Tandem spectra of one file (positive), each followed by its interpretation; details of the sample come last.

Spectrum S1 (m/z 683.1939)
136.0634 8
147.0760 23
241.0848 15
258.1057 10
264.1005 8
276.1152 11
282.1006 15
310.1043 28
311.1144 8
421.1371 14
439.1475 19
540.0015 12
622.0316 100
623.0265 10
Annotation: By mass alone: 147.0760 C5H11N2O3+. Elutes at 71 s.

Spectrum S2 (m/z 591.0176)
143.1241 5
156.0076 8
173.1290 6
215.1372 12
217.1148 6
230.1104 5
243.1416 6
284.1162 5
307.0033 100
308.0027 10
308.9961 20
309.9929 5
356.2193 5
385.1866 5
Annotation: The ion is C20H18Cl2N8NaO4S2+. This scan alone may not settle the call. Elutes at 331 s.

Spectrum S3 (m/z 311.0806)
108.0436 31 C6H6NO+
110.0584 3
141.0522 4
154.0604 10 C6H8N3O2+
155.0679 7
156.0108 36 C6H6NO2S+
156.0759 100 C6H10N3O2+
157.0785 7
173.0576 9
218.0222 12 C6H8N3O4S+ loss of C6H7N
230.0794 6
236.0330 4
245.1031 17 C12H13N4O2+ loss of H2O2S
311.0802 21 C12H15N4O4S+ precursor
Annotation: [M+H]+ of C12H14N4O4S, probably Sulfadimethoxine, COc1cc(NS(=O)(=O)c2ccc(N)cc2)nc(OC)n1. Class: Benzene and substituted derivatives. Elutes at 360 s.
Structure candidates for C12H14N4O4S [M+H]+, most likely first: Sulfadimethoxine, COc1cc(NS(=O)(=O)c2ccc(N)cc2)nc(OC)n1, p=79%; sulphamoprine, COc1cc(OC)nc(NS(=O)(=O)c2ccc(N)cc2)n1, p=9%; Sulfadoxine, COc1ncnc(NS(=O)(=O)c2ccc(N)cc2)c1OC, p=5%; something else, p=7%

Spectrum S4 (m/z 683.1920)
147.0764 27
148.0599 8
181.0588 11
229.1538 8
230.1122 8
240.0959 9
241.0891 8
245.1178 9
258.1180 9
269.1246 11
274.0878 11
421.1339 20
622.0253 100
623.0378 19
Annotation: By mass alone: 148.0599 C5H10NO4+. Elutes at 378 s.

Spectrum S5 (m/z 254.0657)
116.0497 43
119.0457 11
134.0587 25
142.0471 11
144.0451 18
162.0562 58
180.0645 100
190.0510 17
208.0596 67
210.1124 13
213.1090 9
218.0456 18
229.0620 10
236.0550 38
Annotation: Losses from the precursor: H2O to 236.0550, CH2O2 to 208.0596, C2H2O3 to 180.0645. By mass alone: 116.0497 C8H6N+. Elutes at 567 s.

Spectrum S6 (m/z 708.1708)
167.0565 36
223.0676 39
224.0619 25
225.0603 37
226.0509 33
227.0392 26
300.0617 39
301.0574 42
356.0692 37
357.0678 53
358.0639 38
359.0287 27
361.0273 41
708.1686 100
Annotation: No confident match or formula. Elutes at 635 s.

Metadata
Instrument: maXis
Preparation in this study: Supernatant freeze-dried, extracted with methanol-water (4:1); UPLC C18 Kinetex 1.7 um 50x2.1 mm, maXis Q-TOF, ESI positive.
Run type: standard
Extract: methanol (100%)
Study: C.acnes and S.aureus BHI coculture
Tags: S. aureus, C. acnes, Coculture, skin microorganism
MassIVE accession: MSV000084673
